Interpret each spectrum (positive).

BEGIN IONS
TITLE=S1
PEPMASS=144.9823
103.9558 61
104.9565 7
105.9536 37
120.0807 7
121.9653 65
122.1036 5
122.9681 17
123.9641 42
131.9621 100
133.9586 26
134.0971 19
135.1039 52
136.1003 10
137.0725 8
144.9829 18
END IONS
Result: Likely inorganic or metal-containing ion. Eluted at 14.0 min.

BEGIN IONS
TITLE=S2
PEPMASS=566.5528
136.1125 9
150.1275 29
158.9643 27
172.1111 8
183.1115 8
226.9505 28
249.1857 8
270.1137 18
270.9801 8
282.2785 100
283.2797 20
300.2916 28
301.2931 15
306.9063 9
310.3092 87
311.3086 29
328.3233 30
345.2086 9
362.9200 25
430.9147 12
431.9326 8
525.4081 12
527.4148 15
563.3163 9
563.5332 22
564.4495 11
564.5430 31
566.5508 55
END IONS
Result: Tentative composition C36H72NO3+. Eluted at 14.0 min.

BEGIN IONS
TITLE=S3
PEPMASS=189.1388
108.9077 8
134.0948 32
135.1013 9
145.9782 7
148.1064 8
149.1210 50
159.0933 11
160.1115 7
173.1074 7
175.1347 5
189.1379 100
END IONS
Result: The ion is C12H17N2+. A better scan would help confirm this. Eluted at 13.2 min.

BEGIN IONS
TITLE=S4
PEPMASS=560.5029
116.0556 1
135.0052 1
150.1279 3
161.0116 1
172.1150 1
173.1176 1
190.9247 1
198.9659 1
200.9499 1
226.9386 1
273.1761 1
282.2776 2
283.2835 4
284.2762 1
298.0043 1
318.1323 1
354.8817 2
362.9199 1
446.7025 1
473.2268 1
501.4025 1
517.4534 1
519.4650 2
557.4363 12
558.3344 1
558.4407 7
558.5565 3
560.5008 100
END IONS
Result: The ion is C34H67NNaO3+. Another ion of the same compound would help confirm this. Eluted at 13.5 min.

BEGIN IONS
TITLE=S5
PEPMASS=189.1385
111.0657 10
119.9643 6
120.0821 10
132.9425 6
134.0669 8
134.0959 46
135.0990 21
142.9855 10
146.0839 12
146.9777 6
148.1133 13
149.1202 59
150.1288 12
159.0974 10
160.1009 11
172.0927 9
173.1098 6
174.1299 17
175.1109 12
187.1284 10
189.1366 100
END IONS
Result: Likely formula C12H16N2 ([M+H]+, ion C12H17N2+). Eluted at 13.8 min.

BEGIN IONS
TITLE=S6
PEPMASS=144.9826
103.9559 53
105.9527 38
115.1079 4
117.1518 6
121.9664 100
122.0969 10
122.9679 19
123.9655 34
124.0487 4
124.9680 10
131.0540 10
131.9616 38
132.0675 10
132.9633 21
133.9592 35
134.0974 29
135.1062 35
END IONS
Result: Likely inorganic or metal-containing ion. Eluted at 14.0 min.

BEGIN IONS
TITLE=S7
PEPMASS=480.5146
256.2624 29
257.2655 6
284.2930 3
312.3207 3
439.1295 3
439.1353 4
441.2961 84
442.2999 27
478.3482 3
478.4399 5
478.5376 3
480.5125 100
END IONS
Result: Tentative composition C32H66NO+. Eluted at 13.7 min.

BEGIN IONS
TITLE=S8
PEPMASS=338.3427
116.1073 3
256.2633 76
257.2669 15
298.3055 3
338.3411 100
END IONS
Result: Likely N-cyclohexylhexadecanamide, CCCCCCCCCCCCCCCC(=O)NC1CCCCC1 or a close isomer (C22H43NO, [M+H]+). Eluted at 13.1 min.
Ranked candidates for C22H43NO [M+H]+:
  N-cyclohexylhexadecanamide, CCCCCCCCCCCCCCCC(=O)NC1CCCCC1, p=0.72
  other, p=0.28
Peak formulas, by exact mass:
  m/z 338.3411 C22H44NO+ precursor
  m/z 256.2633 C16H34NO+

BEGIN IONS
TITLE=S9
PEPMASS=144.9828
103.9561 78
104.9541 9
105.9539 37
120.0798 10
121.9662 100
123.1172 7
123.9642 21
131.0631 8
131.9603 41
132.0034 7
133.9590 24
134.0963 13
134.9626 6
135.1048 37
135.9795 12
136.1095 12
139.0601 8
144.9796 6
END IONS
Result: Likely inorganic or metal-containing ion. Eluted at 14.1 min.

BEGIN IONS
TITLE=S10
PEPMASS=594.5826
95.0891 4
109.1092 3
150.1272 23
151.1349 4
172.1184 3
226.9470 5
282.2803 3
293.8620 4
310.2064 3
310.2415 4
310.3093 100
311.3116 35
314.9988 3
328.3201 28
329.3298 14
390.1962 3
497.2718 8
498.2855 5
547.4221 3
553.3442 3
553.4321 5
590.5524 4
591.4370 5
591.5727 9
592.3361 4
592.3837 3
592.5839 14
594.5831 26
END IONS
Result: Tentative composition C38H76NO3+. Eluted at 13.9 min.
Ranked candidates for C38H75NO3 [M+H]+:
  2-(octadecanoylamino)ethyl octadecanoate, CCCCCCCCCCCCCCCCCC(=O)NCCOC(=O)CCCCCCCCCCCCCCCCC, p=0.15
  other, p=0.85
Peak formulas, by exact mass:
  m/z 594.5831 C38H76NO3+ precursor
  m/z 328.3201 C20H42NO2+
  m/z 310.3093 C20H40NO+
  m/z 150.1272 C10H16N+

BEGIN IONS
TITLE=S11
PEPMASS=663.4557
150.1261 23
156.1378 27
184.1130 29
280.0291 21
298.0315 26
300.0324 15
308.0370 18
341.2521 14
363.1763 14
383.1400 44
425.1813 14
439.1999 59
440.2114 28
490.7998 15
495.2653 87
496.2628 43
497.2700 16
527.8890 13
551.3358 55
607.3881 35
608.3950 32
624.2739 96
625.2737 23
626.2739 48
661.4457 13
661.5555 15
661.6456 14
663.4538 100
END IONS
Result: The ion is C42H64O4P+. Some main peaks are unassigned, so the spectrum may be mixed. Eluted at 13.5 min.

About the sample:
Sample origin: Actinomyces naeslundii
Mass spectrometer: maXis
This injection: time: 72 h; medium: SHI medium; material: bacterial culture extract
Project: Actinomyces naeslundi oral isolate
